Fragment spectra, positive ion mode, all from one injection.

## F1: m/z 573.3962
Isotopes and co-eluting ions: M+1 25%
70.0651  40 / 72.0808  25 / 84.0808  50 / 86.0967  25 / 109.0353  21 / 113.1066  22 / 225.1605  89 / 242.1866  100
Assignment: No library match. Formula: undetermined. Fragments with one fitting formula: 86.0967 C5H12N+, 84.0808 C5H10N+, 72.0808 C4H10N+, 70.0651 C4H8N+. Retention time: 253 s. Energy setting: 50.

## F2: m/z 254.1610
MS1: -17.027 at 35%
70.0650  26 (C4H8N+ loss of C7H12N4O2) / 84.0805  2 / 98.0599  16 (C5H8NO+ loss of C6H12N4O) / 125.0707  23 (C6H9N2O+ loss of C5H11N3O) / 167.1180  18 (C9H15N2O+ loss of C2H5N3O) / 194.1290  7 (C10H16N3O+ loss of CH4N2O) / 195.1127  100 (C10H15N2O2+ loss of CH5N3) / 209.1276  3 / 237.1346  2 / 254.1610  27 (precursor)
Assignment: Tentatively Verpacamide A, NC(N)=NCCCC1NC(=O)C2CCCN2C1=O or a related isomer (C11H19N5O2, [M+H]+). Confidence 0.59. Retention time: 253 s. Energy setting: 50.
Possible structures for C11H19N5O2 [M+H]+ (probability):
- 59% Verpacamide A, NC(N)=NCCCC1NC(=O)C2CCCN2C1=O
- 41% something else

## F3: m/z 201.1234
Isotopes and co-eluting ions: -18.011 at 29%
49.9512  13 / 56.0275  14 / 60.0443  65 (C2H6NO+ loss of C7H11NO2) / 69.0698  15 (C5H9+ loss of C4H8N2O3) / 72.0808  37 (C4H10N+ loss of C5H7NO3) / 74.0603  17 (C3H8NO+ loss of C6H9NO2) / 86.0963  100 (C5H12N+ loss of C4H5NO3) / 151.0180  16 / 173.1295  16 / 193.7787  14
Assignment: Best ion formula, uncertain: C9H17N2O3+. Confidence 0.77. Retention time: 253 s. Energy setting: 50.
Possible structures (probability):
- 13% CC(C)CC1N=C(O)C(CO)N=C1O as [M+H]+
- 4% Ser-Ile, CCC(C)C(NC(=O)C(N)CO)C(=O)O as [M+H-H2O]+
- 4% Cyclo-(Ile-Ser), CCC(C)C1NC(=O)C(CO)NC1=O as [M+H]+
- 79% something else

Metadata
Organism: Escherichia coli
Instrument: Thermo Orbitrap Exploris 240
Strain: clinical isolate
Dose: 4x MIC
Material: culture supernatant
Time: 4 h
Dataset: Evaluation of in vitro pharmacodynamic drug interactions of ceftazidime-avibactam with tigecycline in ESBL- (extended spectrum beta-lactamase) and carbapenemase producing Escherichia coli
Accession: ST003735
